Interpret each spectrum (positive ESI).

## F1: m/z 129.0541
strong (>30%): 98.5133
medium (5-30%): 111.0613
Tentative composition C6H9O3+. This scan alone may not settle the call. Some main peaks are unassigned, so the spectrum may be mixed. Retention time: 1.3 min.

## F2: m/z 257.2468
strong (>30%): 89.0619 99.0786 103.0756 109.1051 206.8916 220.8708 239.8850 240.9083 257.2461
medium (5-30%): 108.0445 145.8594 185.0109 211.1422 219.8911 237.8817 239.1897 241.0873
Tentative composition C16H33O2+. This scan alone may not settle the call. Some main peaks are unassigned, so the spectrum may be mixed. Retention time: 0.8 min.

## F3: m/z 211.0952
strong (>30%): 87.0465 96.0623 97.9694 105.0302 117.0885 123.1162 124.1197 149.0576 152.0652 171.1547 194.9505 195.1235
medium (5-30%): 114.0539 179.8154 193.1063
Tentative composition C11H15O4+. This scan alone may not settle the call. Some main peaks are unassigned, so the spectrum may be mixed. Retention time: 1.8 min.

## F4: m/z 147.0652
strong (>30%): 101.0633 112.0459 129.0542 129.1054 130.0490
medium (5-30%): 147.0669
Ion C6H11O4+, likely [M+H]+ of C6H10O4; structure open. Retention time: 1.3 min.

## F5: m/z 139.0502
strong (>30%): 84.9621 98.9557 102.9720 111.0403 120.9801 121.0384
The ion is C6H7N2O2+. This scan alone may not settle the call. Some main peaks are unassigned, so the spectrum may be mixed. Retention time: 1.9 min.

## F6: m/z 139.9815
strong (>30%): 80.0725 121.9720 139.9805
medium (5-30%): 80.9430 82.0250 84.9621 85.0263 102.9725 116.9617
Reads as inorganic or metal-containing ion. This scan alone may not settle the call. Confidence 0.66. Retention time: 2.1 min.

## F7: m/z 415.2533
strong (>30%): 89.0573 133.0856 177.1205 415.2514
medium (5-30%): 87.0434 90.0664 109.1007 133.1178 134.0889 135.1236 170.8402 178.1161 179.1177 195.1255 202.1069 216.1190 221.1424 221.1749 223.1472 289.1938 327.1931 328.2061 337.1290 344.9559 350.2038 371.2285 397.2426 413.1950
The ion is C18H39O10+. This scan alone may not settle the call. Some main peaks are unassigned, so the spectrum may be mixed. Retention time: 2.7 min.

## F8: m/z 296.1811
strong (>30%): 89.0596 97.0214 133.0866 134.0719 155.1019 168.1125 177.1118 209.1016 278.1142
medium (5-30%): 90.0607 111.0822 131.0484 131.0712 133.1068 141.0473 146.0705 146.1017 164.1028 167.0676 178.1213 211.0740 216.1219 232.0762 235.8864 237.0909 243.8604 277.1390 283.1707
Low-mass fragments fit 89.0596 C4H9O2+. No confident formula. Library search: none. Retention time: 3.0 min.

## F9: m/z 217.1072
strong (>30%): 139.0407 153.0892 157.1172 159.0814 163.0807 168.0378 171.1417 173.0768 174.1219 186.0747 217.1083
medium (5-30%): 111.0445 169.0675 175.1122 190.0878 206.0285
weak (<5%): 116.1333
Tentative composition C10H17O5+. This scan alone may not settle the call. Some main peaks are unassigned, so the spectrum may be mixed. Retention time: 2.9 min.

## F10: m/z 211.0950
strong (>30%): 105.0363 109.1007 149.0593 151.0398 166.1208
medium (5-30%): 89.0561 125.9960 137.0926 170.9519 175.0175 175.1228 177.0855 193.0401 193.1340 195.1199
The ion is C11H15O4+. This scan alone may not settle the call. Retention time: 1.3 min.

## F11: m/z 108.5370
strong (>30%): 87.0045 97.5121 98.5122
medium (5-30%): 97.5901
Reads as inorganic or metal-containing ion. This scan alone may not settle the call. Confidence 0.78. Retention time: 1.4 min.

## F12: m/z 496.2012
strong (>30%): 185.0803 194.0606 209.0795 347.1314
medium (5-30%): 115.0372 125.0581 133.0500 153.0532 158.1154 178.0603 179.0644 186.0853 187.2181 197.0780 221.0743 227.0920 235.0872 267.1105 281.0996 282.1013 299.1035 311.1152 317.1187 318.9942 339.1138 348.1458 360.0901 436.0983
Tentative composition C20H34NO13+. Confidence 0.88. Retention time: 2.2 min.
Peak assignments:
- 348.1458 C18H22NO6+
- 347.1314 C15H23O9+
- 227.0920 C11H15O5+
- 209.0795 C11H13O4+
- 194.0606 C13H8NO+
- 185.0803 C9H13O4+
- 153.0532 C8H9O3+
- 133.0500 C5H9O4+
- 125.0581 C7H9O2+

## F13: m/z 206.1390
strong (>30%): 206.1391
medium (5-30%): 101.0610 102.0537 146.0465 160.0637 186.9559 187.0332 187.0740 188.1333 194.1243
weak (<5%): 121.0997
The ion is C9H20NO4+. This scan alone may not settle the call. Retention time: 0.9 min.

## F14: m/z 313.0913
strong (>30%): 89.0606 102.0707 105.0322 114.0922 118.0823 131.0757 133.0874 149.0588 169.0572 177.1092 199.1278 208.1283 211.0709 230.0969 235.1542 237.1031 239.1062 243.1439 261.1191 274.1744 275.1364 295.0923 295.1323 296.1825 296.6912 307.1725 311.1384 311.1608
Tentative composition C14H17O8+. Possibly formed in the source. Some main peaks are unassigned, so the spectrum may be mixed. Retention time: 3.0 min.

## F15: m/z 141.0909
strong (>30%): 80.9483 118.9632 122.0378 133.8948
Tentative composition C8H13O2+. Retention time: 1.6 min.

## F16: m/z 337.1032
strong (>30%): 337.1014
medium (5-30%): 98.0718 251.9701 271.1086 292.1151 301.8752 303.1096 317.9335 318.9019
Tentative composition C18H18NaO5+. Another ion of the same compound would help confirm this. Retention time: 1.2 min.

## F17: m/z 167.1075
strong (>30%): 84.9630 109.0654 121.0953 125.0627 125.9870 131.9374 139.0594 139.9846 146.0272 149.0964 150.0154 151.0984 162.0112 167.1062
Tentative composition C10H15O2+. This scan alone may not settle the call. Some main peaks are unassigned, so the spectrum may be mixed. Retention time: 1.9 min.

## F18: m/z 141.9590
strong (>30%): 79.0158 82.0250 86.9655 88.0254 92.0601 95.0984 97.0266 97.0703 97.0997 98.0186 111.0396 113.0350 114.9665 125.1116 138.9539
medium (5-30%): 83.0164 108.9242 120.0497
Tentative composition C4NO3S+. Another ion of the same compound would help confirm this. Some main peaks are unassigned, so the spectrum may be mixed. Retention time: 1.3 min.

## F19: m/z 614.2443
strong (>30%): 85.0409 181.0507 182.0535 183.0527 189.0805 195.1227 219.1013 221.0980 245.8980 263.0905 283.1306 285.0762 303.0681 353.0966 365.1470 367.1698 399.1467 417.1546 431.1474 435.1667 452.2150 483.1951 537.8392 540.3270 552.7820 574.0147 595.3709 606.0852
Tentative composition C28H40NO14+. Confidence 0.57. Retention time: 3.0 min.
Peak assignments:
- 452.2150 C19H34NO11+
- 417.1546 C22H25O8+
- 399.1467 C15H27O12+
- 285.0762 C16H13O5+
- 283.1306 C18H19O3+
- 263.0905 C14H15O5+
- 219.1013 C13H15O3+
- 195.1227 C8H19O5+
- 181.0507 C9H9O4+

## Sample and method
Source: Homo sapiens
MS platform: maXis
Clinical group: healthy
Method: C18 positive ESI, maXis Q-TOF
Time: week 5.5
Material: skin swab, Arm
Treatment: common beauty products applied
Study: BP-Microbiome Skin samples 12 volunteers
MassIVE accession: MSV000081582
